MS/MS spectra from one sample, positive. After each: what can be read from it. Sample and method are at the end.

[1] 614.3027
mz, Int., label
417.1542, 43, 
263.0909, 8, C14H15O5+
235.0964, 14, C13H15O4+
233.0809, 45, C13H13O4+
221.0806, 8, C12H13O4+
217.1230, 7, C14H17O2+
187.0756, 9, C12H11O2+
181.0495, 61, C9H9O4+
167.0703, 100, C9H11O3+
107.0492, 13, C7H7O+
ID: C26H48NO15+; most likely C26H44O15 as [M+NH4]+. No structure assigned. This scan alone may not settle the call. Estimated probability 0.88. RT 170 s.
Structure candidates for C26H44O15 [M+NH4]+, most likely first: CC(CC=CCC(C)C(CC(=O)O)OC1OC(COC2OC(C)C(O)C(O)C2O)C(O)C(O)C1O)C(O)CC(=O)O, p=10%; something else, p=90%

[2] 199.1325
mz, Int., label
181.1221, 41, C11H17O2+
181.0862, 31, 
140.0468, 92, 
139.0753, 20, C8H11O2+
135.0804, 21, 
123.0444, 22, 
113.0596, 33, C6H9O2+
109.0648, 19, C7H9O+
97.0646, 23, C6H9O+
95.0492, 100, C6H7O+
ID: C11H19O3+; most likely C11H18O3 as [M+H]+. No structure assigned. Estimated probability 0.83. RT 148 s.

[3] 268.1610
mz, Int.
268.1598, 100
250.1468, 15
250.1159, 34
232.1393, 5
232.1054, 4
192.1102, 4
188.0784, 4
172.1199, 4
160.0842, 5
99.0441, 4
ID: Mass differences fit 2 H2O to 232.1393. No formula scored well. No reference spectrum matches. RT 161 s.

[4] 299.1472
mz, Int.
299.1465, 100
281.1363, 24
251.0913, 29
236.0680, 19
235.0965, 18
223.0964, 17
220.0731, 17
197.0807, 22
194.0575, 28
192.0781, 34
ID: Best ion formula, uncertain: C13H24NaO6+. This scan alone may not settle the call. RT 127 s.

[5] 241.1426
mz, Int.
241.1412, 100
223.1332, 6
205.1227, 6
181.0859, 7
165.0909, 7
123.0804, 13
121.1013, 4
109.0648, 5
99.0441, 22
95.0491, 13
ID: Mass differences fit H2O to 223.1332, 2 H2O to 205.1227. Ranked ion formulas (unconfirmed): C13H21O4+, score 0.86. Assuming C13H21O4+: peaks explained: 223.1332 C13H19O3+, 205.1227 C13H17O2+, 181.0859 C10H13O3+, 165.0909 C10H13O2+, 109.0648 C7H9O+, 99.0441 C5H7O2+, 95.0491 C6H7O+. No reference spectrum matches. RT 132 s.

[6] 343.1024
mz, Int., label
325.0919, 10, C15H17O8+
199.0602, 3, 
181.0495, 100, C9H9O4+
171.0651, 4, 
155.0702, 5, C8H11O3+
140.0467, 10, C7H8O3+•
109.0285, 5, C6H5O2+
97.0284, 3, 
85.0285, 4, C4H5O2+
81.0336, 12, C5H5O+
ID: Tentatively COc1cc(C(=O)OCC2OC(O)C(O)C(O)C2O)cc(OC)c1O or a related isomer (C15H20O10, [M+H-H2O]+). Class: Tannins. Estimated probability 0.59. RT 178 s.
Structure candidates for C15H20O10 [M+H-H2O]+, most likely first: COc1cc(C(=O)OCC2OC(O)C(O)C(O)C2O)cc(OC)c1O, p=59%; Benzoic acid + 1O, 2MeO, O-Hex, COc1cc(C(=O)OC2OC(CO)C(O)C(O)C2O)cc(OC)c1O, p=5%; something else, p=36%

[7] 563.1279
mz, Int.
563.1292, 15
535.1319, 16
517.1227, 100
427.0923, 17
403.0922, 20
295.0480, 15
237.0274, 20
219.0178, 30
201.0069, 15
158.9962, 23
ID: Mass differences fit CO to 535.1319, CH2O2 to 517.1227. No formula scored well. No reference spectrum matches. RT 130 s.

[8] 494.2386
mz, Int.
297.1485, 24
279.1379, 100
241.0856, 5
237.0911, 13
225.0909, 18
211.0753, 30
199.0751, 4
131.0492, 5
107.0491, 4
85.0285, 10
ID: C25H36NO9+; most likely C25H32O9 as [M+NH4]+. No structure assigned. Much of the strong signal is not assigned to this ion. RT 164 s.

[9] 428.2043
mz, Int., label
428.2010, 22, C17H35NO9P+ precursor
410.1925, 6, C17H33NO8P+
245.1381, 3, 
189.1117, 3, 
184.0732, 100, C5H15NO4P+
125.0960, 2, 
124.9998, 8, C2H6O4P+
104.1069, 75, C5H14NO+
86.0965, 18, C5H12N+
ID: Likely the lipid LPC 9:1;O2 (C17H34NO9P, [M+H]+). Estimated probability 0.78. RT 157 s.

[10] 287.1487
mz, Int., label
213.1119, 25, C11H17O4+
211.0967, 6, C11H15O4+
195.1014, 36, C11H15O3+
193.0864, 5, C11H13O3+
167.0702, 100, C9H11O3+
163.0753, 48, 
135.0804, 15, 
107.0491, 33, C7H7O+
105.0696, 3, 
103.0541, 3, 
ID: Tentatively COc1cc(CCCO)cc(OC)c1OC(CO)CO (C14H22O6, [M+H]+). Class: Benzene and substituted derivatives. Estimated probability 0.68. RT 158 s.
Structure candidates for C14H22O6 [M+H]+, most likely first: COc1cc(CCCO)cc(OC)c1OC(CO)CO, p=68%; something else, p=32%

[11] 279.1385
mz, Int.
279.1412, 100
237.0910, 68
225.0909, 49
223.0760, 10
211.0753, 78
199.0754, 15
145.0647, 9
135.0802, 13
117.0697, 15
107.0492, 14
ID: Mass differences fit C3H6 to 237.0910, C4H8 to 223.0760, C5H8 to 211.0753. Ranked ion formulas (unconfirmed): C19H19O2+, score 0.74. Assuming C19H19O2+: main product ions: 237.0910 C16H13O2+, 225.0909 C15H13O2+, 223.0760 C15H11O2+, 211.0753 C14H11O2+, 199.0754 C13H11O2+, 145.0647 C10H9O+, 117.0697 C9H9+, 107.0492 C7H7O+. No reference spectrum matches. RT 165 s.

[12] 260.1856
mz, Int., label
243.1221, 8, 
207.1382, 14, C13H19O2+
207.1023, 11, 
183.1012, 20, C10H15O3+
165.0907, 9, C10H13O2+
143.1065, 100, C8H15O2+
141.0657, 9, 
125.0963, 37, 
123.0803, 8, 
107.0856, 9, C8H11+
ID: C13H26NO4+; most likely C13H22O4 as [M+NH4]+. No structure assigned. Estimated probability 0.88. RT 171 s.

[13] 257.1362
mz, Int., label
257.1359, 100, C11H22NaO5+ precursor
199.0961, 14, 
153.0909, 8, C9H13O2+
111.0805, 11, C7H11O+
109.0648, 6, C7H9O+
99.0439, 5, C5H7O2+
97.0649, 6, C6H9O+
95.0855, 6, C7H11+
95.0491, 7, C6H7O+
93.0698, 5, C7H9+
ID: Best ion formula, uncertain: C11H22NaO5+. This ion alone may not settle the call. Estimated probability 0.89. RT 160 s.

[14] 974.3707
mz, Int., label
317.1238, 6, C14H21O8+
281.1018, 21, C14H17O6+
251.0914, 6, C13H15O5+
227.0918, 17, C11H15O5+
209.0809, 23, C11H13O4+
197.0808, 8, C10H13O4+
194.0571, 8, 
185.0809, 100, C9H13O4+
153.0547, 13, C8H9O3+
133.0494, 6, C5H9O4+
ID: Best ion formula, uncertain: C40H64NO26+. Estimated probability 0.67. RT 128 s.

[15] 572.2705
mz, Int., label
405.1906, 10, C22H29O7+
387.1798, 5, 
355.1541, 7, 
193.0858, 24, C11H13O3+
181.0858, 9, C10H13O3+
167.0702, 100, C9H11O3+
163.0753, 18, C10H11O2+
161.0596, 8, C10H9O2+
131.0491, 5, C9H7O+
107.0492, 4, C7H7O+
ID: Tentatively Ssioriside, COc1cc(CC(CO)C(COC2OCC(O)C(O)C2O)Cc2cc(OC)c(O)c(OC)c2)cc(OC)c1O or a related isomer (C27H38O12, [M+NH4]+). Class: Lignan glycosides. Estimated probability 0.69. RT 181 s.
Structure candidates for C27H38O12 [M+NH4]+, most likely first: Ssioriside, COc1cc(CC(CO)C(COC2OCC(O)C(O)C2O)Cc2cc(OC)c(O)c(OC)c2)cc(OC)c1O, p=69%; something else, p=31%

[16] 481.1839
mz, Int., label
315.1230, 10, C18H19O5+
297.1123, 19, C18H17O4+
285.1125, 10, C17H17O4+
271.0952, 3, 
265.0859, 20, C17H13O3+
253.0859, 3, 
237.0908, 4, 
221.0596, 3, 
161.0596, 3, 
137.0597, 100, C8H9O2+
ID: Best ion formula, uncertain: C27H29O8+. Estimated probability 0.86. RT 157 s.

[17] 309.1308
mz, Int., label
309.1307, 100, C14H22NaO6+ precursor
291.1574, 3, 
251.1257, 4, C12H20NaO4+
234.0862, 53, C11H15NaO4+•
219.0628, 2, C10H12NaO4+
205.1218, 3, C13H17O2+
125.0957, 3, 
123.0806, 3, 
109.0647, 2, C7H9O+
99.0442, 2, C5H7O2+
ID: Tentatively COc1cc(CCCO)cc(OC)c1OC(CO)CO (C14H22O6, [M+Na]+). Class: Benzene and substituted derivatives. Estimated probability 0.52. RT 159 s.
Structure candidates for C14H22O6 [M+Na]+, most likely first: COc1cc(CCCO)cc(OC)c1OC(CO)CO, p=52%; something else, p=48%

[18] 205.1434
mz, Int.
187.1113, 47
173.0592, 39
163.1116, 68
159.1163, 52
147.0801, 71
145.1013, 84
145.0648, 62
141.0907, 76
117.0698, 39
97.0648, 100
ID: C10H21O4+; most likely C10H20O4 as [M+H]+. No structure assigned. RT 163 s.

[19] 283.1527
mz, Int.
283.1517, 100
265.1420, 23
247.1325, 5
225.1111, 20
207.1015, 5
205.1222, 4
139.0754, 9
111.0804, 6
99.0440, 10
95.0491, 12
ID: Mass differences fit H2O to 265.1420, 2 H2O to 247.1325. Low-mass fragments fit 111.0804 C7H11O+, 99.0440 C5H7O2+, 95.0491 C6H7O+. No formula scored well. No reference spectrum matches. RT 163 s.

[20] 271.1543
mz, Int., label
235.1331, 46, C14H19O3+
211.0755, 46, 
195.1013, 43, C11H15O3+
193.1223, 89, C12H17O2+
183.0805, 51, C13H11O+
175.1116, 41, C12H15O+
165.1272, 42, C11H17O+
165.0696, 58, 
153.0909, 40, C9H13O2+
135.0803, 100, 
ID: Ion formula C14H23O5+; adduct and structure open. This scan alone may not settle the call. Estimated probability 0.96. RT 166 s.

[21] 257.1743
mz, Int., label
215.0699, 31, 
211.1122, 19, 
199.0963, 47, C10H15O4+
183.0801, 22, 
169.0647, 21, 
144.0810, 22, 
125.0965, 22, 
111.0804, 100, C7H11O+
99.0441, 18, C5H7O2+
95.0493, 29, C6H7O+
ID: Ion formula C14H25O4+; adduct and structure open. This scan alone may not settle the call. Estimated probability 0.91. RT 152 s.

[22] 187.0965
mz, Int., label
187.0963, 87, C9H15O4+ precursor
159.1168, 13, 
159.0806, 19, 
145.1013, 21, 
141.0909, 14, C8H13O2+
131.0857, 13, 
127.0753, 49, C7H11O2+
123.0803, 13, 
115.0754, 36, C6H11O2+
99.0440, 100, C5H7O2+
ID: C9H15O4+; most likely C9H14O4 as [M+H]+. No structure assigned. Estimated probability 0.77. RT 144 s.

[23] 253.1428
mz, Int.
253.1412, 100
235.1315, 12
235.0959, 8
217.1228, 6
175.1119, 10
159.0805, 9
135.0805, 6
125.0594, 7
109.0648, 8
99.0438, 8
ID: Mass differences fit H2O to 235.1315, 2 H2O to 217.1228. Low-mass fragments fit 125.0594 C7H9O2+, 109.0648 C7H9O+, 99.0438 C5H7O2+. No formula scored well. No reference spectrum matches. RT 143 s.

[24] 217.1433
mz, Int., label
217.1434, 100, C11H21O4+ precursor
199.0961, 2, 
143.1067, 6, C8H15O2+
125.0960, 55, 
107.0855, 39, C8H11+
97.1012, 100, C7H13+
83.0856, 33, C6H11+
83.0493, 7, C5H7O+
81.0700, 22, C6H9+
79.0544, 40, C6H7+
ID: Tentatively the lipid MG 8:0;O (C11H22O5, [M+H-H2O]+). Estimated probability 0.70. RT 159 s.

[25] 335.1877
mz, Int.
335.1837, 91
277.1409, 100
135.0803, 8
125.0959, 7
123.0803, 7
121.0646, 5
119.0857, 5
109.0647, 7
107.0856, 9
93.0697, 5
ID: Low-mass fragments fit 121.0646 C8H9O+, 119.0857 C9H11+, 109.0647 C7H9O+, 107.0856 C8H11+, 93.0697 C7H9+. No formula scored well. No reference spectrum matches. RT 179 s.

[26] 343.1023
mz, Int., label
325.0925, 7, C15H17O8+
199.0602, 3, 
181.0494, 100, C9H9O4+
171.0652, 3, 
155.0702, 5, C8H11O3+
140.0467, 8, 
109.0283, 5, C6H5O2+
95.0492, 3, 
85.0283, 4, C4H5O2+
81.0336, 13, C5H5O+
ID: Tentatively COc1cc(C(=O)OCC2OC(O)C(O)C(O)C2O)cc(OC)c1O or a related isomer (C15H20O10, [M+H-H2O]+). Class: Tannins. Estimated probability 0.59. RT 152 s.
Structure candidates for C15H20O10 [M+H-H2O]+, most likely first: COc1cc(C(=O)OCC2OC(O)C(O)C(O)C2O)cc(OC)c1O, p=59%; Benzoic acid + 1O, 2MeO, O-Hex, COc1cc(C(=O)OC2OC(CO)C(O)C(O)C2O)cc(OC)c1O, p=5%; something else, p=36%

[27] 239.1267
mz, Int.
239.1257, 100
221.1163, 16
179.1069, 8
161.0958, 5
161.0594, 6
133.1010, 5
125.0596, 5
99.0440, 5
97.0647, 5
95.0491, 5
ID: Mass differences fit H2O to 221.1163. Low-mass fragments fit 125.0596 C7H9O2+, 99.0440 C5H7O2+, 97.0647 C6H9O+, 95.0491 C6H7O+. No formula scored well. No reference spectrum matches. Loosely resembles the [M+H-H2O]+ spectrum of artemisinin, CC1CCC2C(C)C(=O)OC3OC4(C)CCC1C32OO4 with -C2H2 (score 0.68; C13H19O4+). RT 126 s.

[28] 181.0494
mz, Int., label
181.0495, 100, C9H9O4+ precursor
171.0652, 20, 
163.0753, 6, 
135.0804, 11, 
121.1012, 6, 
110.0363, 5, C6H6O2+•
97.0648, 6, C6H9O+
95.0491, 6, C6H7O+
93.0699, 6, C7H9+
85.0285, 7, C4H5O2+
ID: Ion formula C9H9O4+; adduct and structure open. Estimated probability 1.00. RT 165 s.

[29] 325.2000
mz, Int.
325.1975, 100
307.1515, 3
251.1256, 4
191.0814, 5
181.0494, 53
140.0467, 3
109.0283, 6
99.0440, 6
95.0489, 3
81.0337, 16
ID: Ranked ion formulas (unconfirmed): C18H29O5+, score 0.66. Assuming C18H29O5+: peaks explained: 181.0494 C9H9O4+, 109.0283 C6H5O2+, 99.0440 C5H7O2+, 95.0489 C6H7O+, 81.0337 C5H5O+. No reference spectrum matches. RT 172 s.

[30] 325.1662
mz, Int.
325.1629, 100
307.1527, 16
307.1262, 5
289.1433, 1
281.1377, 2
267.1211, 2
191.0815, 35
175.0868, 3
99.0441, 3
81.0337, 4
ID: Low-mass fragments fit 99.0441 C5H7O2+, 81.0337 C5H5O+. No formula scored well. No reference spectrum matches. RT 143 s.

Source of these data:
MS platform: Q Exactive
Run type: blank
Study: Homechem LCMS data
